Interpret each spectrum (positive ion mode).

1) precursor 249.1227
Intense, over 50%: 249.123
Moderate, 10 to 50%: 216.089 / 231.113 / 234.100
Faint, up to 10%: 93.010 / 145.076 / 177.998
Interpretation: Ion formula C13H17N2O3+; adduct and structure open. This scan alone may not settle the call. (p = 0.93). tR 476 s.
Peak assignments: 216.089 C12H12N2O2+•; 231.113 C13H15N2O2+ loss of H2O; 234.100 C12H14N2O3+•; 249.123 C13H17N2O3+ precursor

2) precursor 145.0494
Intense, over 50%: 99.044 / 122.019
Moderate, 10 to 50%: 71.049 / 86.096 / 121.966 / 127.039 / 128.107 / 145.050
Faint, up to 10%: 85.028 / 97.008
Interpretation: Neutral losses: H2O to 127.039, CH2O2 to 99.044, C2H2O3 to 71.049. Small ions: 127.039 C6H7O3+, 99.044 C5H7O2+, 85.028 C4H5O2+, 71.049 C4H7O+. tR 478 s.

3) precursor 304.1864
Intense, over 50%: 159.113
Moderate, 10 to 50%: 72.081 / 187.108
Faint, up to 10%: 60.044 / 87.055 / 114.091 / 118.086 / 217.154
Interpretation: [M+H]+ of C13H25N3O5; a weak lead is Ser-Val-Val, CC(C)C(NC(=O)C(NC(=O)C(N)CO)C(C)C)C(=O)O or something close to it. (p = 0.66). tR 481 s.
Peak assignments: 72.081 C4H10N+; 118.086 C5H12NO2+; 159.113 C7H15N2O2+; 187.108 C8H15N2O3+
Ranked candidates for C13H25N3O5 [M+H]+: Ser-Val-Val, CC(C)C(NC(=O)C(NC(=O)C(N)CO)C(C)C)C(=O)O, p=66%; other, p=34%

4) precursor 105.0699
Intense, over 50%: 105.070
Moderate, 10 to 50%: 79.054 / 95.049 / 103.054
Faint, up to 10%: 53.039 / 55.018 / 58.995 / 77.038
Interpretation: Ion formula C8H9+; adduct and structure open. tR 484 s.

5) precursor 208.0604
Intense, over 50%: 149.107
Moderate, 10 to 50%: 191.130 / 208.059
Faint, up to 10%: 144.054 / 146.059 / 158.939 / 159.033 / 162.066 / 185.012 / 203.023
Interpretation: Ion formula C10H10NO4+; adduct and structure open. This scan alone may not settle the call. tR 487 s.

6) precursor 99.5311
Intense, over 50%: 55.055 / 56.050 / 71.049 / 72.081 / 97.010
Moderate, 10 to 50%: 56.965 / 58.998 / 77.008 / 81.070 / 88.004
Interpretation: Unknown. tR 491 s.

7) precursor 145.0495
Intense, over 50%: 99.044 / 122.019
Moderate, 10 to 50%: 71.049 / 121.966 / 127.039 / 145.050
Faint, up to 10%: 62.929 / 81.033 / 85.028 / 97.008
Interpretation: Ion formula C6H9O4+; adduct and structure open. This scan alone may not settle the call. tR 493 s.

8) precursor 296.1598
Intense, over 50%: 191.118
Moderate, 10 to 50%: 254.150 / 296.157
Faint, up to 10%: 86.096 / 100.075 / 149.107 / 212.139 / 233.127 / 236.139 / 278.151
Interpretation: Best ion formula, uncertain: C14H22N3O4+. (p = 0.80). tR 494 s.
Peak assignments: 86.096 C5H12N+; 191.118 C11H15N2O+; 233.127 C13H17N2O2+ loss of CH5NO2; 236.139 C12H18N3O2+ loss of C2H4O2; 254.150 C12H20N3O3+ loss of C2H2O

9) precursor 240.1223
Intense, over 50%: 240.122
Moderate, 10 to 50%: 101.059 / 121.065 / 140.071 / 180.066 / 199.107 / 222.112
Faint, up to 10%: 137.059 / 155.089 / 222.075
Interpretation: Best ion formula, uncertain: C12H18NO4+. (p = 0.51). tR 499 s.
Peak assignments: 101.059 C5H9O2+; 121.065 C8H9O+; 137.059 C8H9O2+; 140.071 C7H10NO2+; 180.066 C9H10NO3+ loss of C3H8O; 222.112 C12H16NO3+ loss of H2O; 240.122 C12H18NO4+ precursor

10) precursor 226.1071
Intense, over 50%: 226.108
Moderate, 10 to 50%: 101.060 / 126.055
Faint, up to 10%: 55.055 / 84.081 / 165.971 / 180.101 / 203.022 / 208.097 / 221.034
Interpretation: C11H16NO4+; most likely C11H15NO4 as [M+H]+. No structure assigned. (p = 0.90). tR 500 s.
Peak assignments: 55.055 C4H7+; 84.081 C5H10N+; 101.060 C5H9O2+; 126.055 C6H8NO2+; 180.101 C10H14NO2+ loss of CH2O2; 208.097 C11H14NO3+ loss of H2O; 226.108 C11H16NO4+ precursor
Ranked candidates for C11H15NO4 [M+H]+: 5-(3-hydroxy-2-methyl-4-oxo-1-pyridinyl)pentanoic acid, Cc1c(O)c(=O)ccn1CCCCC(=O)O, p=4%; Cc1cc(O)cc(=O)n1CCCCC(=O)O (in silico), p=4%; 4-(3,4-dimethyl-2,5-dioxopyrrol-1-yl)pentanoic acid, CC1=C(C)C(=O)N(C(C)CCC(=O)O)C1=O, p=3%; other, p=89%

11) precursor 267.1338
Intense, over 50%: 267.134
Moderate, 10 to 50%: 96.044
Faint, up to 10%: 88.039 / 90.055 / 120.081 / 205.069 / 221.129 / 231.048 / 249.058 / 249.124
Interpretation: C13H19N2O4+; most likely C13H18N2O4 as [M+H]+. No structure assigned. (p = 0.84). tR 506 s.
Peak assignments: 88.039 C3H6NO2+; 90.055 C3H8NO2+; 96.044 C5H6NO+; 120.081 C8H10N+; 221.129 C12H17N2O2+ loss of CH2O2; 267.134 C13H19N2O4+ precursor

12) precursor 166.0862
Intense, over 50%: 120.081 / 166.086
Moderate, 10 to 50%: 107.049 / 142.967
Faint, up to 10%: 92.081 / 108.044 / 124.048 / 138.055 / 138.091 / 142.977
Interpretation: Tentatively Phenylalanine, NC(Cc1ccccc1)C(=O)O (C9H11NO2, [M+H]+). (p = 0.66). tR 507 s.
Peak assignments: 107.049 C7H7O+ loss of C2H5NO; 108.044 C6H6NO+ loss of C3H6O; 120.081 C8H10N+ loss of CH2O2; 138.055 C7H8NO2+ loss of C2H4; 138.091 C8H12NO+ loss of CO; 166.086 C9H12NO2+ precursor
Ranked candidates for C9H11NO2 [M+H]+: Phenylalanine, NC(Cc1ccccc1)C(=O)O, p=66%; other, p=34%

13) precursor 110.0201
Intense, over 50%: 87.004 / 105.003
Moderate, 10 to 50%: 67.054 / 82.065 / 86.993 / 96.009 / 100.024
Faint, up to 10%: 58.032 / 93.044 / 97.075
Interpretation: Reads as magnesium adduct ion (MgC2H4N3O+). This scan alone may not settle the call. (p = 0.90). tR 507 s.

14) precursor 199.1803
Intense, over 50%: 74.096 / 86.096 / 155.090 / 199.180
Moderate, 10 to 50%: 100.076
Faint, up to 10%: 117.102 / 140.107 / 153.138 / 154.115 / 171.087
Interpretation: C11H23N2O+; most likely C11H22N2O as [M+H]+. No structure assigned. This scan alone may not settle the call. (p = 0.86). tR 508 s.
Peak assignments: 74.096 C4H12N+; 86.096 C5H12N+; 100.076 C5H10NO+ loss of C6H13N; 117.102 C5H13N2O+ loss of C6H10; 140.107 C8H14NO+ loss of C3H9N; 153.138 C9H17N2+ loss of C2H6O; 199.180 C11H23N2O+ precursor
Ranked candidates for C11H22N2O [M+H]+: 3-cyclohexyl-1,1-diethylurea, CCN(CC)C(=O)NC1CCCCC1, p=21%; other, p=79%

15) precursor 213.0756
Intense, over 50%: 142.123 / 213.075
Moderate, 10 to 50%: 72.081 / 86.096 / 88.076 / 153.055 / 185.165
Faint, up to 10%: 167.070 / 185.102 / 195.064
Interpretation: Neutral losses: C2H4O2 to 153.055. Small ions: 153.055 C8H9O3+. tR 508 s.

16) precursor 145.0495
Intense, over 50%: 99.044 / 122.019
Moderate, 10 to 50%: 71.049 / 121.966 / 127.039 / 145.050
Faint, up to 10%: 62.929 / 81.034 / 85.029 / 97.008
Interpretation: Ion formula C6H9O4+; adduct and structure open. Possibly formed in the source. tR 508 s.

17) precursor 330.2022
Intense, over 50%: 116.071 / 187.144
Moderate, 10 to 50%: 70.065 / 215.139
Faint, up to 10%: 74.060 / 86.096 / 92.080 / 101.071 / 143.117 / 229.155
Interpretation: C15H28N3O5+; most likely C15H27N3O5 as [M+H]+. No structure assigned. (p = 1.00). tR 509 s.
Peak assignments: 70.065 C4H8N+; 74.060 C3H8NO+; 86.096 C5H12N+; 101.071 C4H9N2O+; 116.071 C5H10NO2+; 187.144 C9H19N2O2+; 215.139 C10H19N2O3+; 229.155 C11H21N2O3+
Ranked candidates for C15H27N3O5 [M+H]+: Thr-Ile-Pro, CCC(C)C(NC(=O)C(N)C(C)O)C(=O)N1CCCC1C(=O)O, p=17%; Thr-Leu-Pro, CC(C)CC(NC(=O)C(N)C(C)O)C(=O)N1CCCC1C(=O)O, p=9%; other, p=74%

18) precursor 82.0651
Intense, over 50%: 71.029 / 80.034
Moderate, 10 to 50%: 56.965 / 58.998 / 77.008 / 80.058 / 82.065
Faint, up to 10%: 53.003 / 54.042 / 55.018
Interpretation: Ion formula C5H8N+; adduct and structure open. Another ion of the same compound would help confirm this. Much of the strong signal is not assigned to this ion. tR 509 s.

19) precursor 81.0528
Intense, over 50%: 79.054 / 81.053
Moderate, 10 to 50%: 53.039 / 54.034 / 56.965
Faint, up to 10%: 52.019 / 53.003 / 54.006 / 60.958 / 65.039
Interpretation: No confident match or formula. tR 509 s.

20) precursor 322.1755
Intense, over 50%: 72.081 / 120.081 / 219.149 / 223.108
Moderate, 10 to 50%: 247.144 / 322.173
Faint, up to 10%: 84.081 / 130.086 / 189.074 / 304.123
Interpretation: Likely Val-Phe-Gly, CC(C)C(N)C(=O)NC(Cc1ccccc1)C(=O)NCC(=O)O or a close isomer (C16H23N3O4, [M+H]+). (p = 0.76). tR 510 s.
Peak assignments: 72.081 C4H10N+; 84.081 C5H10N+; 120.081 C8H10N+; 130.086 C6H12NO2+; 219.149 C13H19N2O+; 223.108 C11H15N2O3+ loss of C5H9NO; 247.144 C14H19N2O2+ loss of C2H5NO2; 322.173 C16H24N3O4+ precursor
Ranked candidates for C16H23N3O4 [M+H]+: Val-Phe-Gly, CC(C)C(N)C(=O)NC(Cc1ccccc1)C(=O)NCC(=O)O, p=76%; other, p=24%

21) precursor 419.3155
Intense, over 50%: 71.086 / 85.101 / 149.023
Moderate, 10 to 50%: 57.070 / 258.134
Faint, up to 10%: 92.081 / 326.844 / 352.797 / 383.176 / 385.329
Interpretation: C26H43O4+; most likely C26H42O4 as [M+H]+. No structure assigned. (p = 0.94). tR 512 s.
Peak assignments: 57.070 C4H9+; 71.086 C5H11+; 85.101 C6H13+; 149.023 C8H5O3+
Ranked candidates for C26H42O4 [M+H]+: Diisononyl phthalate, CC(C)CCCCCCOC(=O)c1ccccc1C(=O)OCCCCCCC(C)C, p=30%; Bis(3,5,5-trimethylhexyl) phthalate, CC(CCOC(=O)c1ccccc1C(=O)OCCC(C)CC(C)(C)C)CC(C)(C)C, p=5%; bis(2,4-dimethylheptyl) benzene-1,2-dicarboxylate, CCCC(C)CC(C)COC(=O)c1ccccc1C(=O)OCC(C)CC(C)CCC, p=3%; other, p=62%

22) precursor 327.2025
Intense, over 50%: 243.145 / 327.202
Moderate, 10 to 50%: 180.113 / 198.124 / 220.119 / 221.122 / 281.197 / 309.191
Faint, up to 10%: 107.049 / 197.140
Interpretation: Best ion formula, uncertain: C15H27N4O4+. (p = 0.83). tR 513 s.
Peak assignments: 107.049 C7H7O+; 180.113 C9H14N3O+; 197.140 C9H17N4O+; 198.124 C9H16N3O2+; 243.145 C10H19N4O3+ loss of C5H8O; 281.197 C14H25N4O2+ loss of CH2O2; 309.191 C15H25N4O3+ loss of H2O; 327.202 C15H27N4O4+ precursor

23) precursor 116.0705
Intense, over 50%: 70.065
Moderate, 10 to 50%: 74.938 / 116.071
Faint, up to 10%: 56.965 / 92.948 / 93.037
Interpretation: Likely Proline, O=C(O)C1CCCN1 or a close isomer (C5H9NO2, [M+H]+). (p = 0.86). tR 513 s.
Peak assignments: 70.065 C4H8N+ loss of CH2O2; 116.071 C5H10NO2+ precursor
Ranked candidates for C5H9NO2 [M+H]+: Proline, O=C(O)C1CCCN1, p=48%; other, p=52%

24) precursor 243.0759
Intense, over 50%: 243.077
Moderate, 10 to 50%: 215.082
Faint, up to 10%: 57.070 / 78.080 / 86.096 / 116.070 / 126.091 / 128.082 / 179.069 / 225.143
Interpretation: Best ion formula, uncertain: C13H11N2O3+. (p = 0.74). tR 515 s.
Peak assignments: 215.082 C12H11N2O2+ loss of CO; 243.077 C13H11N2O3+ precursor
Ranked candidates for C13H10N2O3 [M+H]+: 5-(6-methoxy-1-benzofuran-2-yl)-1H-pyrazole-4-carbaldehyde, COc1ccc2cc(-c3[nH]ncc3C=O)oc2c1, p=12%; other, p=88%

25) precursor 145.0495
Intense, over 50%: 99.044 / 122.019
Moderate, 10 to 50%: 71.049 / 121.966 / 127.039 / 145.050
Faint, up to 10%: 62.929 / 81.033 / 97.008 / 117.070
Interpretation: Ion formula C6H9O4+; adduct and structure open. tR 516 s.

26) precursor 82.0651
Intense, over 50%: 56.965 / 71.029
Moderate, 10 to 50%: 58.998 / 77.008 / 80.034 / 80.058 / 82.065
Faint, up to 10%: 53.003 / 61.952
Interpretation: Ion formula C5H8N+; adduct and structure open. Another ion of the same compound would help confirm this. Much of the strong signal is not assigned to this ion. tR 518 s.

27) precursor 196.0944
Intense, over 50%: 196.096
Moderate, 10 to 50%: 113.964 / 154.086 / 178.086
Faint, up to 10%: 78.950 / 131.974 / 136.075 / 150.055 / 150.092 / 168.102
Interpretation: C10H14NO3+; most likely C10H13NO3 as [M+H]+. No structure assigned. (p = 0.71). tR 518 s.
Peak assignments: 136.075 C8H10NO+ loss of C2H4O2; 150.055 C8H8NO2+ loss of C2H6O; 150.092 C9H12NO+ loss of CH2O2; 154.086 C8H12NO2+ loss of C2H2O; 168.102 C9H14NO2+ loss of CO; 178.086 C10H12NO2+ loss of H2O; 196.096 C10H14NO3+ precursor

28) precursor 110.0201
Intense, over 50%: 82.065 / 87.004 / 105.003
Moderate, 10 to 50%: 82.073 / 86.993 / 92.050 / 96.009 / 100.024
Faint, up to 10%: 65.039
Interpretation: Reads as magnesium adduct ion (MgC2H4N3O+). This scan alone may not settle the call. (p = 0.90). tR 519 s.

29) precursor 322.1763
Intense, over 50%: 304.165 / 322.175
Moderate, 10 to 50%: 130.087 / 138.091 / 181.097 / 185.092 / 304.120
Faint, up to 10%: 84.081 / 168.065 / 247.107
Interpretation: C16H24N3O4+; most likely C16H23N3O4 as [M+H]+. No structure assigned. (p = 0.79). tR 524 s.
Peak assignments: 84.081 C5H10N+; 130.087 C6H12NO2+; 138.091 C8H12NO+; 168.065 C8H10NO3+; 181.097 C9H13N2O2+; 185.092 C8H13N2O3+; 247.107 C13H15N2O3+ loss of C3H9NO; 304.165 C16H22N3O3+ loss of H2O; 322.175 C16H24N3O4+ precursor
Ranked candidates for C16H23N3O4 [M+H]+: Cn1c(CCCC(=O)O)nc2cc(N(CCO)CCO)ccc21, p=43%; OC1C(NCc2ccncc2)C2COC(O2)C1N1CCOCC1, p=9%; OC1C(NCc2ccccn2)C2COC(O2)C1N1CCOCC1, p=4%; other, p=44%

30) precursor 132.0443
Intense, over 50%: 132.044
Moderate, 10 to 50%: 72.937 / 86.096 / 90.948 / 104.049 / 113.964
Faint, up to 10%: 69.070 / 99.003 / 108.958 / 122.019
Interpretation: Best ion formula, uncertain: C8H6NO+. The call may need more than this one scan. tR 525 s.

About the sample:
Species: Homo sapiens
Preparation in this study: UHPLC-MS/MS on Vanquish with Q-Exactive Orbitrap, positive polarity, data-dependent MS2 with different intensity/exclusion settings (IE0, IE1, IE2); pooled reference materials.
Treatment: omnivore diet
Method: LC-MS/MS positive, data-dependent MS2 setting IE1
Material: stool
Extract: lyophilized
Project: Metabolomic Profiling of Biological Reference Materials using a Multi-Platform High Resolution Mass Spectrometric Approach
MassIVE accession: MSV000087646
